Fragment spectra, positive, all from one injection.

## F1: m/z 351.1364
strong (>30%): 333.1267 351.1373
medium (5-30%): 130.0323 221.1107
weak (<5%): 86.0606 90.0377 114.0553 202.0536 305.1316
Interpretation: Ranked ion formulas (unconfirmed): C17H23N2O4S+ (95% of fragment height). The first would be C17H22N2O4S as [M+H]+. Assuming C17H23N2O4S+: fragments: 333.1267 C17H21N2O3S+, 221.1107 C12H17N2S+, 202.0536 C8H12NO3S+, 130.0323 C5H8NOS+, 114.0553 C5H8NO2+, 90.0377 C3H8NS+, 86.0606 C4H8NO+. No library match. RT 2.3 min.

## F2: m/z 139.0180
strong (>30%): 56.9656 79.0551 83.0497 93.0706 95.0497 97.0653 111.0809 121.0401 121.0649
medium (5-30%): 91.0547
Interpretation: Probably not a sample metabolite as such: calcium adduct ion, CaC4H7N2O+. A better scan would help confirm this. (p = 0.77). RT 2.3 min.

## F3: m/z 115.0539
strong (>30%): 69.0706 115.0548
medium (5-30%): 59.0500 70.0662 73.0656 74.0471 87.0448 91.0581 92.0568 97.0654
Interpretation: No confident formula. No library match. RT 2.3 min.

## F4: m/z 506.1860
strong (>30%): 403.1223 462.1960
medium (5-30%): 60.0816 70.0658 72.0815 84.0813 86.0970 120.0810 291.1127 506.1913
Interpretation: Fragments with one fitting formula: 120.0810 C8H10N+, 86.0970 C5H12N+, 84.0813 C5H10N+, 72.0815 C4H10N+, 70.0658 C4H8N+, 60.0816 C3H10N+. Possible markers: 84.0813 (lysine or pipecolate immonium), 70.0658 (proline immonium). No confident formula. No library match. RT 2.3 min.

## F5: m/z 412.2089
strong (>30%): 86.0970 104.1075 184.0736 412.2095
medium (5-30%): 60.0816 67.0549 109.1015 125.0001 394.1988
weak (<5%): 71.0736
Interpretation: A weak lead: LPC 9:1;O, C17H34NO8P, [M+H]+. (p = 0.76). RT 2.3 min.
Fragment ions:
60.0816 C3H10N+
67.0549 C5H7+
86.0970 C5H12N+
104.1075 C5H14NO+
109.1015 C8H13+
125.0001 C2H6O4P+
184.0736 C5H15NO4P+
394.1988 C17H33NO7P+ loss of H2O
412.2095 precursor

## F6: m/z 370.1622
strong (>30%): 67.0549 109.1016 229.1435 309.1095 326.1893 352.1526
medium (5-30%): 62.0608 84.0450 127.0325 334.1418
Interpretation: A weak lead: LPE 9:1;O, C14H28NO8P, [M+H]+. (p = 0.67). RT 2.3 min.
Fragment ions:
62.0608 C2H8NO+
67.0549 C5H7+
84.0450 C4H6NO+
109.1016 C8H13+
229.1435 C12H21O4+
334.1418 C14H25NO6P+ loss of 2 H2O
352.1526 C14H27NO7P+ loss of H2O

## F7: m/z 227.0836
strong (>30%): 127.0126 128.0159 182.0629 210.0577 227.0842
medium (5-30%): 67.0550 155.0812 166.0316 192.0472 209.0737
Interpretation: Probably not a sample metabolite as such: iron adduct ion, FeC9H19N2O+. (p = 0.84). RT 2.2 min.

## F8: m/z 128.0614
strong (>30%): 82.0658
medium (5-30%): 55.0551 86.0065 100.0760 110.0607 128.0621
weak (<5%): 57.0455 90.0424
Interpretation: No confident formula. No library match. RT 2.3 min.

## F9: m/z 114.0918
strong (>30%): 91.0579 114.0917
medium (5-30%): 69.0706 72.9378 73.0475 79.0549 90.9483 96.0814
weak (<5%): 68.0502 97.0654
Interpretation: C6H12NO+; most likely C6H11NO as [M+H]+. No structure assigned. RT 2.2 min.

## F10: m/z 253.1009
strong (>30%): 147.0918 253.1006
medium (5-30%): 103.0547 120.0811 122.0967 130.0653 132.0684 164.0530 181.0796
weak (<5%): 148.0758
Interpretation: C12H17N2O2S+; most likely C12H16N2O2S as [M+H]+. No structure assigned. Class: Benzene and substituted derivatives. (p = 0.89). RT 2.2 min.
Candidates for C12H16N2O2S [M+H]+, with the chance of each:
Cc1cccc(C)c1N=C(N)SCCC(=O)O (in silico): 0.17
something else: 0.83
Fragment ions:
103.0547 C8H7+
120.0811 C8H10N+
122.0967 C8H12N+
130.0653 C9H8N+
132.0684 C8H8N2+•
147.0918 C9H11N2+
148.0758 C9H10NO+
164.0530 C9H10NS+ loss of C3H7NO2
181.0796 C9H13N2S+ loss of C3H4O2
253.1006 precursor

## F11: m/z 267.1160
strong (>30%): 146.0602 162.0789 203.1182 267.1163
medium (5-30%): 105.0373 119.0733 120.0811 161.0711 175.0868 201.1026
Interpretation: Tentative composition C13H19N2O2S+. Class: Benzene and substituted derivatives. A better scan would help confirm this. (p = 0.73). RT 2.2 min.
Fragment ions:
105.0373 C4H9OS+
120.0811 C8H10N+
146.0602 C9H8NO+
161.0711 C9H9N2O+
162.0789 C9H10N2O+•
175.0868 C10H11N2O+ loss of C3H8OS
201.1026 C12H13N2O+ loss of CH6OS
203.1182 C12H15N2O+ loss of CH4OS
267.1163 precursor

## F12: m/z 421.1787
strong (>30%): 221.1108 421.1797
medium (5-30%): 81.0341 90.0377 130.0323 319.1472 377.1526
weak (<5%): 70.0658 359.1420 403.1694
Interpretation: Neutral losses: H2O to 403.1694. Fragments with one fitting formula: 81.0341 C5H5O+, 70.0658 C4H8N+. No confident formula. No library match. RT 2.3 min.

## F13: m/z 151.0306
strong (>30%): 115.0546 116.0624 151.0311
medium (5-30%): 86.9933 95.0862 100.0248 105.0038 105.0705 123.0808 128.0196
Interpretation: Ion formula C9H8Cl+; adduct and structure open. A better scan would help confirm this. (p = 0.97). RT 2.3 min.
Fragment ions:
115.0546 C9H7+ loss of HCl
116.0624 C9H8+•
151.0311 precursor

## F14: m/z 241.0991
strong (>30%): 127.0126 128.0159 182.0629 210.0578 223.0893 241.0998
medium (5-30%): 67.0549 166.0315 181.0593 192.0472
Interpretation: Probably not a sample metabolite as such: iron adduct ion, FeC10H21N2O+. (p = 0.90). RT 2.3 min.

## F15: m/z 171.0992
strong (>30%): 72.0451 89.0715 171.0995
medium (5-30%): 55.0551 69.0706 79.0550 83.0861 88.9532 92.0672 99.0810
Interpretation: Tentative composition C7H16NaO3+. Another ion of the same compound would help confirm this. RT 2.2 min.

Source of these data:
Species: Mus musculus
Acquired on: Q Exactive Plus
Preparation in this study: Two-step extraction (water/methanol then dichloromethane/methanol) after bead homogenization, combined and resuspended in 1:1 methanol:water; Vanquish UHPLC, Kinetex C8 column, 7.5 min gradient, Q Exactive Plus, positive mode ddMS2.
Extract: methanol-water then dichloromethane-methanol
Material: lung tissue
Health: influenza
Latitude and longitude as deposited: 35.19 N, 97.44 W
Treatment: influenza A virus infection
Method: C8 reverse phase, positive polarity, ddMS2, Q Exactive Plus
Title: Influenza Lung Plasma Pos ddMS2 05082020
